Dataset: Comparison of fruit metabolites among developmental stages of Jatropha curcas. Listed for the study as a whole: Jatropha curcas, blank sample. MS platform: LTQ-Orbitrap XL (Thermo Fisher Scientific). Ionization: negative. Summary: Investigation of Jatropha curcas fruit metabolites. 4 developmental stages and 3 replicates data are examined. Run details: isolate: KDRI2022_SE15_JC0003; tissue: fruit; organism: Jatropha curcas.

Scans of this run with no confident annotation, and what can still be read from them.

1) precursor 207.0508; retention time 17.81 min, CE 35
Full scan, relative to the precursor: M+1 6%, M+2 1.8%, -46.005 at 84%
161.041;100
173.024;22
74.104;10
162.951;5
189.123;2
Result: Ion formula probably C7H11O7-.

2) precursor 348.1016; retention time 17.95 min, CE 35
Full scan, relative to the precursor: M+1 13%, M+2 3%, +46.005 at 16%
207.057;100 = C13H7N2O-
304.050;84
Result: Tentatively Ampicillin, CC1(C)SC2C(NC(=O)C(N)c3ccccc3)C(=O)N2C1C(=O)O or a related isomer (C16H19N3O4S, [M-H]-). Estimated probability 0.64.
Candidates for C16H19N3O4S [M-H]-, with the chance of each: Ampicillin, CC1(C)SC2C(NC(=O)C(N)c3ccccc3)C(=O)N2C1C(=O)O, p=0.32; other, p=0.68

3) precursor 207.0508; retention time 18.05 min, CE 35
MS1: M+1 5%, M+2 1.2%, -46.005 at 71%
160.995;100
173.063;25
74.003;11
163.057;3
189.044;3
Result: Ion formula probably C7H11O7-. Another ion of the same compound would help confirm this. Much of the strong signal is not assigned to this ion.

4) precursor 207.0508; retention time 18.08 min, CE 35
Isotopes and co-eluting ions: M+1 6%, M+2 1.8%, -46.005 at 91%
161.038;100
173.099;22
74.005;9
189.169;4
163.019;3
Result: Ion formula probably C7H11O7-. Another ion of the same compound would help confirm this. Much of the strong signal is not assigned to this ion.

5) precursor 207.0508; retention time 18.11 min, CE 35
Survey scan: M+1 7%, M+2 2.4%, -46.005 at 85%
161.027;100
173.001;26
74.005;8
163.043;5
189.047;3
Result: Ion formula probably C7H11O7-. Another ion of the same compound would help confirm this. Much of the strong signal is not assigned to this ion.

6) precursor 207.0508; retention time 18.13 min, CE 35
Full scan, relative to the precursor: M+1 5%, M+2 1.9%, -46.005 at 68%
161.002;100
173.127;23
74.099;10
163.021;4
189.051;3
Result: Ion formula probably C7H11O7-. Another ion of the same compound would help confirm this. Much of the strong signal is not assigned to this ion.

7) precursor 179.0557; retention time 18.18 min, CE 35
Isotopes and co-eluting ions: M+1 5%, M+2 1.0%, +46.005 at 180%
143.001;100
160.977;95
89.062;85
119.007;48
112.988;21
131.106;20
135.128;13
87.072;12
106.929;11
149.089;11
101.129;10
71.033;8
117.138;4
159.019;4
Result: Ion formula probably C6H11O6-. Another ion of the same compound would help confirm this. Much of the strong signal is not assigned to this ion.

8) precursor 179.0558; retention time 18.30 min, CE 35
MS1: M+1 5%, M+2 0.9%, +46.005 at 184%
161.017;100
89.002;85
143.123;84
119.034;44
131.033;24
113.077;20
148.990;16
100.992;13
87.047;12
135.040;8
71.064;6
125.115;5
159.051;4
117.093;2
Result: Ion formula probably C6H11O6-. Another ion of the same compound would help confirm this. Much of the strong signal is not assigned to this ion.

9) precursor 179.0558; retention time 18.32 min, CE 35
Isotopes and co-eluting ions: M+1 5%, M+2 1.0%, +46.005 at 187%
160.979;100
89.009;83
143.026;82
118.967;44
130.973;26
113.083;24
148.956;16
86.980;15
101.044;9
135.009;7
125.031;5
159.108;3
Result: Ion formula probably C6H11O6-. Another ion of the same compound would help confirm this. Much of the strong signal is not assigned to this ion.

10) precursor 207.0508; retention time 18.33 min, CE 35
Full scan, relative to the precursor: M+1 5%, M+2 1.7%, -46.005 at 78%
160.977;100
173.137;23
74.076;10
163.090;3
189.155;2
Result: Ion formula probably C7H11O7-. Another ion of the same compound would help confirm this. Much of the strong signal is not assigned to this ion.

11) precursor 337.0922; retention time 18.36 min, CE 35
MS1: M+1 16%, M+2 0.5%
163.060;100 = C6H11O5-
191.130;7
119.087;5 = C9H11-
173.019;4
Result: Tentatively O=C(C=Cc1ccc(O)cc1)OC1CC(O)(C(=O)O)CC(O)C1O or a related isomer (C16H18O8, [M-H]-). A better scan would help confirm this. Estimated probability 0.59.
Candidates for C16H18O8 [M-H]-, with the chance of each: O=C(C=Cc1ccc(O)cc1)OC1CC(O)(C(=O)O)CC(O)C1O, p=0.29; other, p=0.71

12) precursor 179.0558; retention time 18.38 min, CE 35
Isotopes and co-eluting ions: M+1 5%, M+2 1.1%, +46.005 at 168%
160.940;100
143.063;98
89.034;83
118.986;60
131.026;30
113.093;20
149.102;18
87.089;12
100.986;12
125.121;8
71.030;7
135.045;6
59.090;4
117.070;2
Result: Ion formula probably C6H11O6-. Another ion of the same compound would help confirm this. Much of the strong signal is not assigned to this ion.

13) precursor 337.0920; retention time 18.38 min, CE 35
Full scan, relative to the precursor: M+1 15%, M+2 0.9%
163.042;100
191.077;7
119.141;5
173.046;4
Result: Likely O=C(C=Cc1ccc(O)cc1)OC1CC(O)(C(=O)O)CC(O)C1O (C16H18O8, [M-H]-). Much of the strong signal is not assigned to this ion.

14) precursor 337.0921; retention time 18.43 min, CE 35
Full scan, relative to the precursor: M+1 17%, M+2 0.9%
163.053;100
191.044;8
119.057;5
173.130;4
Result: Composition C16H17O8-; not identified further. A better scan would help confirm this. Much of the strong signal is not assigned to this ion.

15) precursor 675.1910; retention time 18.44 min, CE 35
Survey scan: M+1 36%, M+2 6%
337.148;100
501.053;13 = C19H17O16-
331.096;4 = C21H15O4-
326.970;2
Result: Tentatively O=C(C=Cc1ccc(O)cc1)OC1CC(O)(C(=O)O)CC(O)C1O or a related isomer (C16H18O8, [2M-H]-). Another ion of the same compound would help confirm this. Estimated probability 0.50.
